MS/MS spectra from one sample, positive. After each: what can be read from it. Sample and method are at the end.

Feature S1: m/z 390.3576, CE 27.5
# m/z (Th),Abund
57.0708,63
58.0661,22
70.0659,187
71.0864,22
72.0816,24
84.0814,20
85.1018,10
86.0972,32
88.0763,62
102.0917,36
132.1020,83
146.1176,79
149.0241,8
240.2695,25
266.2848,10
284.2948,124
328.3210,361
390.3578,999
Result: [M+H]+ of C22H47NO4; probably CCCCCCCCCCCCCCN(CCOCCO)CCOCCO or a near isomer. Likely class: Organonitrogen compounds.
Annotated peaks: m/z 57.0708 C4H9+; m/z 58.0661 C3H8N+; m/z 70.0659 C4H8N+; m/z 71.0864 C5H11+; m/z 72.0816 C4H10N+; m/z 84.0814 C5H10N+; m/z 86.0972 C5H12N+; m/z 88.0763 C4H10NO+; m/z 102.0917 C5H12NO+; m/z 132.1020 C6H14NO2+; m/z 146.1176 C7H16NO2+; m/z 240.2695 C16H34N+; m/z 284.2948 C18H38NO+; m/z 328.3210 C20H42NO2+ (loss of C2H6O2); m/z 390.3578 C22H48NO4+ (precursor)
Structure candidates for C22H47NO4 [M+H]+, most likely first: CCCCCCCCCCCCCCN(CCOCCO)CCOCCO (75%); not listed (25%)

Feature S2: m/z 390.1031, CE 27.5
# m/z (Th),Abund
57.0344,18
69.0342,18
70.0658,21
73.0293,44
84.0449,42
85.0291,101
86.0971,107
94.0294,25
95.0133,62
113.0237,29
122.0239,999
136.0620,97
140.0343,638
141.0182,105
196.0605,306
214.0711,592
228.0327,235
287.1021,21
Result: Ion C15H20NO11+, likely [M+H]+ of C15H19NO11; structure open.
Annotated peaks: m/z 73.0293 C3H5O2+; m/z 84.0449 C4H6NO+; m/z 85.0291 C4H5O2+; m/z 86.0971 C5H12N+; m/z 95.0133 C5H3O2+; m/z 122.0239 C6H4NO2+; m/z 140.0343 C6H6NO3+; m/z 141.0182 C6H5O4+; m/z 196.0605 C9H10NO4+; m/z 214.0711 C9H12NO5+

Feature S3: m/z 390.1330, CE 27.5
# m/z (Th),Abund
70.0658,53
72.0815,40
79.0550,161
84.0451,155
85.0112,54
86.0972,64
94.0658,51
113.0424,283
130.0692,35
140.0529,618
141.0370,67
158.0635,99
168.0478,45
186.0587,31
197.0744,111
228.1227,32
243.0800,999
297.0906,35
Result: Ranked ion formulas (unconfirmed): C15H24N3O7S+, score 0.50. If C15H24N3O7S+: peaks explained: 243.0800 C10H15N2O3S+, 197.0744 C9H13N2OS+, 168.0478 C8H10NOS+, 158.0635 C7H12NOS+, 141.0370 C7H9OS+, 140.0529 C7H10NS+, 113.0424 C6H9S+, 94.0658 C6H8N+, 86.0972 C5H12N+, 85.0112 C4H5S+, 84.0451 C4H6NO+, 79.0550 C6H7+, 72.0815 C4H10N+, 70.0658 C4H8N+. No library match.

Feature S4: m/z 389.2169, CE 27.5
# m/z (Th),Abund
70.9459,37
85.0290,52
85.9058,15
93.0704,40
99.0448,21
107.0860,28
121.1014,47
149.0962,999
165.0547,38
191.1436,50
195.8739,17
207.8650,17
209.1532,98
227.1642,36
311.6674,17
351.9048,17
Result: Ion C19H33O8+, likely [M+H]+ of C19H32O8; structure open.
Annotated peaks: m/z 85.0290 C4H5O2+; m/z 93.0704 C7H9+; m/z 121.1014 C9H13+; m/z 149.0962 C10H13O+; m/z 191.1436 C13H19O+; m/z 209.1532 C13H21O2+

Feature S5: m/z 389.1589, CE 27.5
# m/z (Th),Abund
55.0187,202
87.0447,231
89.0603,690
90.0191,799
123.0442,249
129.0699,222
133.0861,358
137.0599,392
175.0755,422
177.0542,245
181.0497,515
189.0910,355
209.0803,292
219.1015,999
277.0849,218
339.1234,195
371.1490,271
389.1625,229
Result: Neutral losses: H2O to 371.1490. Small ions: 137.0599 C8H9O2+, 133.0861 C6H13O3+, 129.0699 C10H9+, 123.0442 C7H7O2+, 89.0603 C4H9O2+, 87.0447 C4H7O2+. Possible markers: 133.0861 (polyethylene glycol unit), 89.0603 (polyethylene glycol unit). Ranked ion formulas (unconfirmed): C16H26ClN4O5+, score 0.08. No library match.

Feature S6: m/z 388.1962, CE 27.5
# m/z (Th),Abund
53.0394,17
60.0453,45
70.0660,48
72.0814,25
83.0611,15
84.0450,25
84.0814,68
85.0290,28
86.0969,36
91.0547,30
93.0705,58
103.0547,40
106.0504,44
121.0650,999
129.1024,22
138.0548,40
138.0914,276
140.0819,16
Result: Ion formula probably C18H30NO8+.
Annotated peaks: m/z 60.0453 C2H6NO+; m/z 70.0660 C4H8N+; m/z 84.0814 C5H10N+; m/z 93.0705 C7H9+; m/z 103.0547 C8H7+; m/z 106.0504 C3H8NO3+; m/z 121.0650 C8H9O+; m/z 138.0548 C7H8NO2+; m/z 138.0914 C8H12NO+

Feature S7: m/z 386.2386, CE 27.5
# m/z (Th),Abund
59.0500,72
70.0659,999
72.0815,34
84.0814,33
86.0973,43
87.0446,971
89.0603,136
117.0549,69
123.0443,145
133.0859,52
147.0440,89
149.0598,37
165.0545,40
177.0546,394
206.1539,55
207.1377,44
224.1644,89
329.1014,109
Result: Ion formula probably C16H36NO9+. The call may need more than this one scan.
Annotated peaks: m/z 59.0500 C3H7O+; m/z 87.0446 C4H7O2+; m/z 89.0603 C4H9O2+; m/z 117.0549 C5H9O3+; m/z 123.0443 C7H7O2+; m/z 133.0859 C6H13O3+; m/z 147.0440 C9H7O2+; m/z 165.0545 C9H9O3+; m/z 177.0546 C10H9O3+; m/z 206.1539 C13H20NO+; m/z 207.1377 C13H19O2+; m/z 224.1644 C13H22NO2+

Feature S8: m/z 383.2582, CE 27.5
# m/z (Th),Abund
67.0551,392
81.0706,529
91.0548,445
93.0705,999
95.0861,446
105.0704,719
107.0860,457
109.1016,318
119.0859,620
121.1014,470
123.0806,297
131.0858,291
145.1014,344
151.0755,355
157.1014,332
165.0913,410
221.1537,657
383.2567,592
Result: Ion C25H35O3+, likely [M+H]+ of C25H34O3; structure open.
Annotated peaks: m/z 67.0551 C5H7+; m/z 81.0706 C6H9+; m/z 91.0548 C7H7+; m/z 93.0705 C7H9+; m/z 95.0861 C7H11+; m/z 105.0704 C8H9+; m/z 107.0860 C8H11+; m/z 109.1016 C8H13+; m/z 119.0859 C9H11+; m/z 121.1014 C9H13+; m/z 123.0806 C8H11O+; m/z 131.0858 C10H11+; m/z 145.1014 C11H13+; m/z 151.0755 C9H11O2+; m/z 157.1014 C12H13+; m/z 165.0913 C10H13O2+; m/z 221.1537 C14H21O2+; m/z 383.2567 C25H35O3+ (precursor)
Structure candidates for C25H34O3 [M+H]+, most likely first: 5,6-epoxy-3-hydroxy-5,6-dihydro-12'-apo-beta-caroten-12'-al, CC(C=O)=CC=CC=C(C)C=CC=C(C)C=CC12OC1(C)CC(O)CC2(C)C (25%); CC(C=O)=CC=CC=C(C)C=CC=C(C)C=C=C1C(C)(C)CC(O)CC1(C)O (4%); CC(C=CC=C(C)C=CC1=C(C)C(=O)C(O)CC1(C)C)=CC=CC=C(C)CO (in silico) (3%); not listed (68%)

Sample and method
Species named by the depositors: Tamarindus indica
Acquired on: Q Exactive
Dataset: Reference metabolome of Tamarindus indica, several tissues, redundant spectra removed
